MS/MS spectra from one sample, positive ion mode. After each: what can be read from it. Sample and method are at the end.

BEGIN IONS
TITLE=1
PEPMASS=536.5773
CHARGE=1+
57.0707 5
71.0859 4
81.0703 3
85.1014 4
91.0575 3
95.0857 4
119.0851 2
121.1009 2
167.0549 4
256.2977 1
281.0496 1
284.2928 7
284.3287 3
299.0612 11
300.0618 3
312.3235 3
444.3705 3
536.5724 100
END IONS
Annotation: Fragments with one fitting formula: 95.0857 C7H11+, 85.1014 C6H13+, 81.0703 C6H9+, 71.0859 C5H11+. It comes off at 1054 s.

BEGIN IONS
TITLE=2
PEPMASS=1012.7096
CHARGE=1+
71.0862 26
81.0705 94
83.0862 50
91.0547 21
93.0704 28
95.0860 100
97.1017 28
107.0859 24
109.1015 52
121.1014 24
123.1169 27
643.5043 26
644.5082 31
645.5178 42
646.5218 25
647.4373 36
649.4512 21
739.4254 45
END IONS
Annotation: Fragments with one fitting formula: 123.1169 C9H15+, 121.1014 C9H13+, 109.1015 C8H13+, 107.0859 C8H11+, 97.1017 C7H13+, 95.0860 C7H11+, 93.0704 C7H9+, 91.0547 C7H7+, 83.0862 C6H11+, 81.0705 C6H9+, 71.0862 C5H11+. It comes off at 1055 s.

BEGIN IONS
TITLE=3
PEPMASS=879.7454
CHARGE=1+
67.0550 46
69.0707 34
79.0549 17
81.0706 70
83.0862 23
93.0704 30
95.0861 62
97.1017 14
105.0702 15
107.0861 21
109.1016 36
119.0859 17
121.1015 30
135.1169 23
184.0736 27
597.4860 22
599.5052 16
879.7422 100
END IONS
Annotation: Fragments with one fitting formula: 135.1169 C10H15+, 121.1015 C9H13+, 119.0859 C9H11+, 109.1016 C8H13+, 107.0861 C8H11+, 105.0702 C8H9+, 97.1017 C7H13+, 95.0861 C7H11+, 93.0704 C7H9+, 83.0862 C6H11+, 81.0706 C6H9+, 79.0549 C6H7+, 67.0550 C5H7+. It comes off at 1082 s.

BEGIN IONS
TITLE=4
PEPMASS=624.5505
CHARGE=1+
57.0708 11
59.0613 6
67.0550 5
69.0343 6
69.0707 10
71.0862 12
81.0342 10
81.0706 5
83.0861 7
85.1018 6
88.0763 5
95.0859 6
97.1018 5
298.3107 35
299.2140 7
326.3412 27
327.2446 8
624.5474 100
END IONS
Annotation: Fragments with one fitting formula: 97.1018 C7H13+, 95.0859 C7H11+, 88.0763 C4H10NO+, 85.1018 C6H13+, 83.0861 C6H11+, 81.0706 C6H9+, 81.0342 C5H5O+, 71.0862 C5H11+, 69.0707 C5H9+, 69.0343 C4H5O+, 67.0550 C5H7+. It comes off at 1085 s.

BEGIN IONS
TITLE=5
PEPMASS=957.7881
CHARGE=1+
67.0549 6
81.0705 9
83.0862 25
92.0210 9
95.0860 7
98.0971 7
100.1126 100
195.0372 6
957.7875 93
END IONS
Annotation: The ion is C61H106NaO6+. This ion alone may not settle the call. It comes off at 1129 s.

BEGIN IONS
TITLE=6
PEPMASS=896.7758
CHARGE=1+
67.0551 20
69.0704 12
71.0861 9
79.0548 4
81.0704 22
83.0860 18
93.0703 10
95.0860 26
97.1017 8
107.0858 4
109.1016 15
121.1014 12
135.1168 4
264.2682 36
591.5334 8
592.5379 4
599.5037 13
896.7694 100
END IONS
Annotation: Best ion formula, uncertain: C56H104NaO6+. The selected precursor is its M+1 isotope peak. It comes off at 1145 s.

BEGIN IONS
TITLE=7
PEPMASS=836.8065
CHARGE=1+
67.0550 23 C5H7+
69.0706 44 C5H9+
71.0863 94 C5H11+
81.0705 29 C6H9+
83.0862 45 C6H11+
85.1018 69 C6H13+
92.0215 17
95.0861 45 C7H11+
97.1017 35 C7H13+
109.1019 20 C8H13+
111.1172 13 C8H15+
121.1016 15 C9H13+
184.0730 14 C9H12O4+•
537.5297 62
549.4862 13
563.5439 100
565.5109 16
577.5179 27
END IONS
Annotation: The ion is C53H106NO5+. Class: Glycerolipids. It comes off at 1164 s.

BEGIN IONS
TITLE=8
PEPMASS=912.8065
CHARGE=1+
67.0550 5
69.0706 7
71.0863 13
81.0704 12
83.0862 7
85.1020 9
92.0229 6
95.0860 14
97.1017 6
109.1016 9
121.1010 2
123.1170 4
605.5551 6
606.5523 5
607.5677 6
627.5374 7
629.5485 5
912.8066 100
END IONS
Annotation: Best ion formula, uncertain: C57H108NaO6+. It comes off at 1169 s.

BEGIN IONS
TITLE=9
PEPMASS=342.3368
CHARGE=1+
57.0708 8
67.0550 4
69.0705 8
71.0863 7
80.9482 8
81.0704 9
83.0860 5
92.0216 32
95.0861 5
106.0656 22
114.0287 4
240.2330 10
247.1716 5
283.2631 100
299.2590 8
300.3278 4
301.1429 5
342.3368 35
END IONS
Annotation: The ion is C21H44NO2+. It comes off at 1208 s.

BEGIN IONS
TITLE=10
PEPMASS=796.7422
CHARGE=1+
57.0707 44 C4H9+
60.0815 13
67.0550 23 C5H7+
69.0704 22 C5H9+
71.0863 44 C5H11+
81.0704 41 C6H9+
83.0863 25 C6H11+
85.1017 21 C6H13+
92.0232 25
95.0861 55 C7H11+
97.1014 16 C7H13+
109.1016 28 C8H13+
123.1171 13 C9H15+
184.0735 15 C9H12O4+•
523.4718 100
524.4736 19
537.4887 50 C34H65O4+
551.5027 41
END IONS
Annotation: The ion is C49H98NO6+. Class: Glycerolipids. It comes off at 1218 s.

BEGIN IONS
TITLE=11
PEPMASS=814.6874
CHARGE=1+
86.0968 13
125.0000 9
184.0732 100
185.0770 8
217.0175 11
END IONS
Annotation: [M+H]+ of SM 42:2;O2, C47H93N2O6P. The selected precursor is its M+1 isotope peak. It comes off at 1218 s.

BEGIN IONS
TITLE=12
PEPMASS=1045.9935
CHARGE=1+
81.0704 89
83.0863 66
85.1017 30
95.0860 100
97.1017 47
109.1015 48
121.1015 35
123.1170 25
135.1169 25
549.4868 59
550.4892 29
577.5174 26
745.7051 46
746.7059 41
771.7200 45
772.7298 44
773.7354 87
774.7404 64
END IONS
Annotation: The ion is C67H130NO6+. Class: Glycerolipids. The selected precursor is its M+1 isotope peak. It comes off at 1229 s.

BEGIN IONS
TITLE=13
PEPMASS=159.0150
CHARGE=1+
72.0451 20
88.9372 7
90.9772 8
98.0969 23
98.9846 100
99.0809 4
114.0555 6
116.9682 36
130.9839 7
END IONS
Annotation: Precursor loses C3H6 to 116.9682. It comes off at 1256 s.

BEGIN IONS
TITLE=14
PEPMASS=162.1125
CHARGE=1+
58.0660 3 C3H8N+
60.0815 13 C3H10N+
72.0450 3 C3H6NO+ (loss of C4H10O2)
72.0815 3 C4H10N+ (loss of C3H6O3)
84.0815 3 C5H10N+ (loss of C2H6O3)
85.0286 3 C4H5O2+ (loss of C3H11NO)
85.0850 2
92.0216 9
102.0918 13 C5H12NO+ (loss of C2H4O2)
103.0393 18 C4H7O3+ (loss of C3H9N)
105.0340 4
106.0653 2
119.0857 2
120.0813 3
133.0287 12
133.0763 3
135.0443 11
162.1126 100 C7H16NO3+ (precursor)
END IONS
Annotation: [M]+ of C7H16NO3; best candidate, uncertain: Carnitine, C[N+](C)(C)CC(O)CC(=O)O. It comes off at 1287 s.
Possible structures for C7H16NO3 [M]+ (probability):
- Carnitine, C[N+](C)(C)CC(O)CC(=O)O (55%)
- CC(=O)OC(O)C[N+](C)(C)C (in silico) (9%)
- (2-hydroxy-3-methoxy-3-oxopropyl)-trimethylazanium, COC(=O)C(O)C[N+](C)(C)C (3%)
- none of these (33%)

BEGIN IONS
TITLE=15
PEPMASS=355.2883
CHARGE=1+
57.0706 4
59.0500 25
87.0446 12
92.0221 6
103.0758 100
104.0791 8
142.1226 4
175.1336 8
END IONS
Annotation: Likely formula C17H36O6 ([M+NH4]+, ion C17H40NO6+). Class: Organooxygen compounds. The selected precursor is its M+1 isotope peak. It comes off at 1298 s.

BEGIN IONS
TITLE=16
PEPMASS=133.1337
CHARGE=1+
72.0815 100 C4H10N+ (loss of C2H7NO)
88.0221 11
92.9322 13
114.1028 9
133.1336 5 C6H17N2O+ (precursor)
END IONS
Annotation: Likely formula C6H16N2O ([M+H]+, ion C6H17N2O+). It comes off at 1305 s.

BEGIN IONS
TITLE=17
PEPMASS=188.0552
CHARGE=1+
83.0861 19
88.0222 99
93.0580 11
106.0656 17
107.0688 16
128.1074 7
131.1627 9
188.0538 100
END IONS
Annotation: No annotation. It comes off at 1314 s.

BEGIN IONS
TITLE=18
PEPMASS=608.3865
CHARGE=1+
87.0444 8 C4H7O2+
89.0603 100 C4H9O2+
92.0196 9
92.0243 8
133.0860 43 C6H13O3+
177.1117 12
196.9221 6
216.2271 8
287.1644 7 C18H23O3+
590.1173 6
591.3573 33
END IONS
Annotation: Likely HO-PEG13-OH, OCCOCCOCCOCCOCCOCCOCCOCCOCCOCCOCCOCCOCCO or a close isomer (C26H54O14, [M+NH4]+). Class: Organooxygen compounds. It comes off at 1495 s.
Possible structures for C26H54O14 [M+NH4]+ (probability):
- HO-PEG13-OH, OCCOCCOCCOCCOCCOCCOCCOCCOCCOCCOCCOCCOCCO (48%)
- none of these (52%)

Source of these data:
Source: Homo sapiens
MS platform: Q-Exactive MS
Study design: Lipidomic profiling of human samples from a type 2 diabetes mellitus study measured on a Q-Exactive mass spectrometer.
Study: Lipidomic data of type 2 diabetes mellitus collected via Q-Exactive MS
